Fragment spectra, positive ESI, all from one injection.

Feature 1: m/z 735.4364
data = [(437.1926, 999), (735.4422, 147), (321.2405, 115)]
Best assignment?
Candidate ion formulas, none certain: C47H63N2OS2+ 0.20. RT = 0.9 min

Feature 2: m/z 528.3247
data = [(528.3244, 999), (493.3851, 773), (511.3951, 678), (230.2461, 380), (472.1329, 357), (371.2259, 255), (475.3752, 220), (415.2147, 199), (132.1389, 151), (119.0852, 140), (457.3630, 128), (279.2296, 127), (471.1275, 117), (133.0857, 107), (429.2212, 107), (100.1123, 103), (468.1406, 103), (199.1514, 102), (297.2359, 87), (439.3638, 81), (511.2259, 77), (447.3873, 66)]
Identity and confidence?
Fragments with one fitting formula: 132.1389 C7H18NO+, 119.0852 C9H11+, 100.1123 C6H14N+. RT = 0.9 min

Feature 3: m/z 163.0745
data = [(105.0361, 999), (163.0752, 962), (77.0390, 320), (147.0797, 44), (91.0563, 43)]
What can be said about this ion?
Ion formula probably C10H11O2+. Possibly formed in the source. RT = 1.0 min

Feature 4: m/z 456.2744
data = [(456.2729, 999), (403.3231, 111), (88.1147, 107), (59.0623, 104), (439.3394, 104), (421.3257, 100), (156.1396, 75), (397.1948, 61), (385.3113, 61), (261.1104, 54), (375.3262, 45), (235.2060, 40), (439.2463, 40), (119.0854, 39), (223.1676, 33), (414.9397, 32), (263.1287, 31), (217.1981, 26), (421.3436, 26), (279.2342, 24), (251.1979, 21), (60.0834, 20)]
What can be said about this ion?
Fragments with one fitting formula: 119.0854 C9H11+. RT = 1.0 min

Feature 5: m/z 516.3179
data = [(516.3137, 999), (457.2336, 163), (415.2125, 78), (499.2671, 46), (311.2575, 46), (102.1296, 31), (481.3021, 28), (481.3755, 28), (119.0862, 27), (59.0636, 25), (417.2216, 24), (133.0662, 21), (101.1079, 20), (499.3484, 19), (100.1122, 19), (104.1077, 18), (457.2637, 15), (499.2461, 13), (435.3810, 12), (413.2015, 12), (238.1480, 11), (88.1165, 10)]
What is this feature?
Fragments with one fitting formula: 119.0862 C9H11+, 104.1077 C5H14NO+, 101.1079 C5H13N2+, 100.1122 C6H14N+. RT = 1.1 min

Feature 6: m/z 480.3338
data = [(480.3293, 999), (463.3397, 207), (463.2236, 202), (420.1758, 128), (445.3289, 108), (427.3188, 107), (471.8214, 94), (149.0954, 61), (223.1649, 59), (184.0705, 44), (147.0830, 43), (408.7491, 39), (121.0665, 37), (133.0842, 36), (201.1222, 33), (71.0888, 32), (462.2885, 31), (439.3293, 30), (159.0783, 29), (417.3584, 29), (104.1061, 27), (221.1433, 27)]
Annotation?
Fragments with one fitting formula: 104.1061 C5H14NO+. RT = 1.2 min

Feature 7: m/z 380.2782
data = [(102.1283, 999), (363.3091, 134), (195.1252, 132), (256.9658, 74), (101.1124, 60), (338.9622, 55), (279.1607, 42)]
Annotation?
Candidate ion formulas, none certain: C22H38NO4+ 0.53. Under C22H38NO4+: assigned ions: 279.1607 C16H23O4+, 102.1283 C6H16N+. RT = 1.2 min

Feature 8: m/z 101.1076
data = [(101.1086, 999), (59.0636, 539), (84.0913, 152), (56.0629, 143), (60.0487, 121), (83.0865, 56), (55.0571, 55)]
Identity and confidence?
Ion formula probably C5H13N2+. Possibly formed in the source. RT = 1.2 min

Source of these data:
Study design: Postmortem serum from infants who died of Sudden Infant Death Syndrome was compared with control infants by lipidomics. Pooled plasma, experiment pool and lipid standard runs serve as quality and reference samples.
Method: positive mode
Run type: pooled QC
Data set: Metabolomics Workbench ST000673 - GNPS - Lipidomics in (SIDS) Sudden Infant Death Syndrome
Tags: Metabolomics Workbench, ST000673, MS analysis
MassIVE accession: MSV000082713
